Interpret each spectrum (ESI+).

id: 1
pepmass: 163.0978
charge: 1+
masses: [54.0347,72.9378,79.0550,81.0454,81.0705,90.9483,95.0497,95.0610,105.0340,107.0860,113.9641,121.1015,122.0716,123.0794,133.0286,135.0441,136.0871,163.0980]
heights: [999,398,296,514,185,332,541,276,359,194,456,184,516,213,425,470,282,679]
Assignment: Best ion formula, uncertain: C8H11N4+. It comes off at 15.0 min. CE 55.
Peak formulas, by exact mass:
  163.0980: C8H11N4+ precursor
  136.0871: C7H10N3+ (loss of HCN)
  123.0794: C6H9N3+•
  122.0716: C6H8N3+ (loss of C2H3N)
  95.0610: C5H7N2+ (loss of C3H4N2)
  81.0705: C6H9+ (loss of C2H2N4)
  81.0454: C4H5N2+ (loss of C4H6N2)
  79.0550: C6H7+ (loss of C2H4N4)
  54.0347: C3H4N+ (loss of C5H7N3)

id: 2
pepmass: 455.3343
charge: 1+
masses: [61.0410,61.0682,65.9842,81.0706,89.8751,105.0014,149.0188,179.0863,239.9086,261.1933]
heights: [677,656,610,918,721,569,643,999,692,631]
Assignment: Best ion formula, uncertain: C24H48NaO6+. Another ion of the same compound would help confirm this. Much of the strong signal is not assigned to this ion. It comes off at 15.0 min. CE 55.

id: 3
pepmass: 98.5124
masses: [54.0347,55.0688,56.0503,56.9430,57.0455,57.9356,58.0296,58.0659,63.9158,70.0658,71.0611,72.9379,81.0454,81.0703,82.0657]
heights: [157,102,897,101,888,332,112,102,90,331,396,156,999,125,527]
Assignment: Not annotated. The spectrum may be mixed. It comes off at 15.1 min. CE 55.

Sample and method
Organism or sample type: Bacteroides thetaiotaomicron
MS platform: Thermo Q-Exactive HF
Sample metadata: material: microbial cells; time: 24 h; treatment: 13C-labelled inulin tracer; strain: ATCC 29148; method: Fmoc-derivatization-LC-HRMS; sample source: Bacteroides thetaiotaomicron cells
Project: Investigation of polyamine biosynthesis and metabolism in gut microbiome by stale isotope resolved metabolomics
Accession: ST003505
